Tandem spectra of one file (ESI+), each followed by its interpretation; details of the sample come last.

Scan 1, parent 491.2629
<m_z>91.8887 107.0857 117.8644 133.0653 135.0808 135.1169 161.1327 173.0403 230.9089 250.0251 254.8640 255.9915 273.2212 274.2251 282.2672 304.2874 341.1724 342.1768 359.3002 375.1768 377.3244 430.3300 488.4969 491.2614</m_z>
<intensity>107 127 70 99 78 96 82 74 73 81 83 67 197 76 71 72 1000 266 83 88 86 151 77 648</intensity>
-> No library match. No formula scored well. Fragments with one fitting formula: 161.1327 C12H17+, 135.1169 C10H15+, 135.0808 C9H11O+, 107.0857 C8H11+. tR 221 s.

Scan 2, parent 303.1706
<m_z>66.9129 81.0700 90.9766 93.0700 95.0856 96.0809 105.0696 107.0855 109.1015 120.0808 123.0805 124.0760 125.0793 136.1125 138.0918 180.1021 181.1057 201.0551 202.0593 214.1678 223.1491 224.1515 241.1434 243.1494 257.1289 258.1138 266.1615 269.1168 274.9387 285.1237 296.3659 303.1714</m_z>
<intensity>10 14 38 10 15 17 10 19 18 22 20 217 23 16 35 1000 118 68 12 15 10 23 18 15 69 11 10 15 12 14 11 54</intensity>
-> Best ion formula, uncertain: C17H23N2O3+. tR 222 s.

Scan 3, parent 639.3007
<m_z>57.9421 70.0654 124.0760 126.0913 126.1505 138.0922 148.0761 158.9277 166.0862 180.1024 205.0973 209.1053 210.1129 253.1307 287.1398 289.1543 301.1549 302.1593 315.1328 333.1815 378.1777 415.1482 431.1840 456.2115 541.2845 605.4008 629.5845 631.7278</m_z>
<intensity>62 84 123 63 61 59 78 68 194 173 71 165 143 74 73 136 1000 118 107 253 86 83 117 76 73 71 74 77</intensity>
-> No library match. No formula scored well. Fragments with one fitting formula: 126.0913 C7H12NO+, 124.0760 C7H10NO+, 70.0654 C4H8N+. tR 222 s.

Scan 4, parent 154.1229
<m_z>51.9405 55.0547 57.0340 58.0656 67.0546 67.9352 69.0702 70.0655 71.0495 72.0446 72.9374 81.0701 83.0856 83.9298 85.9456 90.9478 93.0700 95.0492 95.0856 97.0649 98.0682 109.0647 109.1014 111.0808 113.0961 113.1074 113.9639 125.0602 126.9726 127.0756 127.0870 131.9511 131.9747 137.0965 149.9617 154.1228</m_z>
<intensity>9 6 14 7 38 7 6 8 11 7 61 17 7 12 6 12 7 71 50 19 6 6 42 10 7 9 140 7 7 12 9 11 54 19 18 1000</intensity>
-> Best ion formula, uncertain: C9H16NO+. tR 230 s.

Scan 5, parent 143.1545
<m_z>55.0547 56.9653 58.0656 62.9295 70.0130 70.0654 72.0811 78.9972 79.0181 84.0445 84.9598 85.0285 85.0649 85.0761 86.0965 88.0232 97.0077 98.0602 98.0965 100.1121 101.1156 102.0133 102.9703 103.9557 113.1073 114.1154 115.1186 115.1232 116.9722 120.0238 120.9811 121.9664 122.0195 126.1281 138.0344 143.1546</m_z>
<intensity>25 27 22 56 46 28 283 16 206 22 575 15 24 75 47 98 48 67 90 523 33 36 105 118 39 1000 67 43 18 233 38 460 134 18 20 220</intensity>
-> C8H19N2+; most likely C8H18N2 as [M+H]+. No structure assigned. tR 236 s.

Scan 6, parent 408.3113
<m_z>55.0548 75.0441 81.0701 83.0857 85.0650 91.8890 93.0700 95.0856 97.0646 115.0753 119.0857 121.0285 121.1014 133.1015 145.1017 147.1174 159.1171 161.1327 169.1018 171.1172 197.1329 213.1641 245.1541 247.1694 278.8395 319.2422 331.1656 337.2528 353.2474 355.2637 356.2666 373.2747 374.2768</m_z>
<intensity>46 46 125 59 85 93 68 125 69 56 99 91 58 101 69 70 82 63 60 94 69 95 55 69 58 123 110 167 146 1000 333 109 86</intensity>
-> Tentatively 7alpha-hydroxy-3-oxo-5beta-cholan-24-oate, CC(CCC(=O)O)C1CCC2C3C(O)CC4CC(=O)CCC4(C)C3CCC12C or a related isomer (C24H38O4, [M+NH4]+). Class: Steroids and steroid derivatives. tR 238 s.
Candidates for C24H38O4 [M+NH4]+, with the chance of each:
- Apocholic acid, CC(CCC(=O)O)C1CCC2=C3CCC4CC(O)CCC4(C)C3CC(O)C21C (0.30)
- 7alpha-hydroxy-3-oxo-5beta-cholan-24-oate, CC(CCC(=O)O)C1CCC2C3C(O)CC4CC(=O)CCC4(C)C3CCC12C (0.12)
- something else (0.58)

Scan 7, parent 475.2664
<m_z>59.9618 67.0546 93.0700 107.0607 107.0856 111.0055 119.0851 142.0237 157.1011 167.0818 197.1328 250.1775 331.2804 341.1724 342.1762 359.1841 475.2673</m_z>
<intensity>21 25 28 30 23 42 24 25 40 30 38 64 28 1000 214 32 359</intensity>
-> C25H40NaO7+; most likely C25H40O7 as [M+Na]+. No structure assigned. tR 252 s.
Candidates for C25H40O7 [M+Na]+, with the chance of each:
- CCC(C)(C)C(=O)OC1CC(CO)C=C2C=CC(C)C(CCC(O)CC(O)CC(=O)O)C21 (0.30)
- CCC(C)(C)C(=O)OC1CC(C)C(O)C2=CC(O)C(C)C(CCC3CC(O)CC(=O)O3)C21 (0.22)
- something else (0.48)

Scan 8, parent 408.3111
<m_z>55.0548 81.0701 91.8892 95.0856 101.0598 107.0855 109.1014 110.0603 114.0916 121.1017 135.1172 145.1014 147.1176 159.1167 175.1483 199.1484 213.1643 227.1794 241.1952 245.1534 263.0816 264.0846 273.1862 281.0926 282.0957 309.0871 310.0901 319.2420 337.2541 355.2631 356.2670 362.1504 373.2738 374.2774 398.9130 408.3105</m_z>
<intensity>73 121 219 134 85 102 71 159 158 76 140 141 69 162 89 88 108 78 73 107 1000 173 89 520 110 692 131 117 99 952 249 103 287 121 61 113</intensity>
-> C24H42NO4+; most likely C24H38O4 as [M+NH4]+. No structure assigned. Some main peaks are unassigned, so the spectrum may be mixed. tR 257 s.

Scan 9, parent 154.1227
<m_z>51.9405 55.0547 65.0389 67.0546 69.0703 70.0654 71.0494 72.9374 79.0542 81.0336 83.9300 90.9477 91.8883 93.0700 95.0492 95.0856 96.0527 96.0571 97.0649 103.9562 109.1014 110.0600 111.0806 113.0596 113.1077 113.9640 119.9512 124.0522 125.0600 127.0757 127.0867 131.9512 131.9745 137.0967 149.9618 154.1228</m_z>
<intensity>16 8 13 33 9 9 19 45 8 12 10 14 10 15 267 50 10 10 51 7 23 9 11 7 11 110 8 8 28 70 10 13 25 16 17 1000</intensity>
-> Best ion formula, uncertain: C9H16NO+. tR 261 s.

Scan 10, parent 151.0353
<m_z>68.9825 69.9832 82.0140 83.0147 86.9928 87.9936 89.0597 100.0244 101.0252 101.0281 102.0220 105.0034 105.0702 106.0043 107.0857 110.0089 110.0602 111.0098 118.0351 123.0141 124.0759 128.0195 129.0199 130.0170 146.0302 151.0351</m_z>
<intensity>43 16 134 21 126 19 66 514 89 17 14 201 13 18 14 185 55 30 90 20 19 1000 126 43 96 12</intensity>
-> Reads as magnesium adduct ion (MgC5H7N2O2+). tR 265 s.

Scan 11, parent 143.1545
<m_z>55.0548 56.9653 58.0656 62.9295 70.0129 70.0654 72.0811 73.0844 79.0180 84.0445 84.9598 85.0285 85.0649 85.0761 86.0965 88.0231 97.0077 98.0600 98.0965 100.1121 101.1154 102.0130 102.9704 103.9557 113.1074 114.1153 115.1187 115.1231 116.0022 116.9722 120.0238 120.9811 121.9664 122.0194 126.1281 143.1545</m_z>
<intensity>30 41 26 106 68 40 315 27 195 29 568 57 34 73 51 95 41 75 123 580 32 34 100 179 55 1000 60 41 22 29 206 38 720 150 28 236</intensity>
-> C8H19N2+; most likely C8H18N2 as [M+H]+. No structure assigned. tR 265 s.

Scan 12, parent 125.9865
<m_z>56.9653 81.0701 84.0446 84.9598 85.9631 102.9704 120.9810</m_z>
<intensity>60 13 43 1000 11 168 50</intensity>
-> Reads as calcium adduct ion (CaC3H4NO2+). tR 267 s.

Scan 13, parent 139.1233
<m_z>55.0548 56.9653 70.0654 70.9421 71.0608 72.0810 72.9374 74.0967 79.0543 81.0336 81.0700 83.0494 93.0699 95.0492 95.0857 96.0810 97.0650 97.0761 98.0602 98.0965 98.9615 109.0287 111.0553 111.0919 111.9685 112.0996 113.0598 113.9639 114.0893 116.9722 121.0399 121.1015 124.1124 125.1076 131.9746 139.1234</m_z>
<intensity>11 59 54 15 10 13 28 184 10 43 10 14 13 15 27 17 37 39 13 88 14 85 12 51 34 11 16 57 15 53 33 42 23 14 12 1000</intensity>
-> Best ion formula, uncertain: C8H15N2+. The call may need more than this one scan. tR 267 s.

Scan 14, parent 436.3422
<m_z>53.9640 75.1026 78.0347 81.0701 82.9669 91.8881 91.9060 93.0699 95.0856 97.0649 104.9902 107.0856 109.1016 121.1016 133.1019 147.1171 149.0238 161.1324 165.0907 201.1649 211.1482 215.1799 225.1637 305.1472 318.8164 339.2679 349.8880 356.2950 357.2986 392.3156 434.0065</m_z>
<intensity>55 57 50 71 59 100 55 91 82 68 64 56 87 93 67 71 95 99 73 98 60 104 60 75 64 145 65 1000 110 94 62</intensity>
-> C26H46NO4+; most likely C26H45NO4 as [M+H]+. No structure assigned. Class: Steroids and steroid derivatives. tR 270 s.
Candidates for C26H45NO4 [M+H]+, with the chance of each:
- CC(CCC(=O)OCCN)C1CCC2C3CCC4CC(O)CCC4(C)C3CC(O)C12C (in silico) (0.10)
- CC(CCC(=O)OCCN)C1CCC2C3C(O)CC4CCCCC4(C)C3CC(O)C12C (in silico) (0.07)
- something else (0.83)

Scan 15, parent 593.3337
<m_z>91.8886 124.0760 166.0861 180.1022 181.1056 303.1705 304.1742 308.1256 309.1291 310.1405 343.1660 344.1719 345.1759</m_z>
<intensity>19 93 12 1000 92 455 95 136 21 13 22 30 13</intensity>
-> [M+H]+ of C33H44N4O6; best candidate, uncertain: Urobilinogen, CCC1=C(C)C(Cc2[nH]c(Cc3[nH]c(CC4NC(=O)C(C)=C4CC)c(C)c3CCC(=O)O)c(CCC(=O)O)c2C)NC1=O. Class: Tetrapyrroles and derivatives. tR 275 s.
Candidates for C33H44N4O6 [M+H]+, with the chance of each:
- Urobilinogen, CCC1=C(C)C(Cc2[nH]c(Cc3[nH]c(CC4NC(=O)C(C)=C4CC)c(C)c3CCC(=O)O)c(CCC(=O)O)c2C)NC1=O (0.64)
- CCC1=C(C)C(Cc2[nH]c(Cc3[nH]c(CC4NC(=O)C(CC)=C4C)c(C)c3CCC(=O)O)c(CCC(=O)O)c2C)NC1=O (0.06)
- something else (0.30)

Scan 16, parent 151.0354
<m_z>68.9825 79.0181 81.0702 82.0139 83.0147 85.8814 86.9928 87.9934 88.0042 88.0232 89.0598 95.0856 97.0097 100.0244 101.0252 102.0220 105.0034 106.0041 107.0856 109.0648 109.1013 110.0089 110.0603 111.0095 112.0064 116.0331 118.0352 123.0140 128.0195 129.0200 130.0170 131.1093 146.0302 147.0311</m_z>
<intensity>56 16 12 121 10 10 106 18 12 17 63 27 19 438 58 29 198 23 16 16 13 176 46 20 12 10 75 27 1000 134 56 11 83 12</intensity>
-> Reads as magnesium adduct ion (MgC5H7N2O2+). tR 276 s.
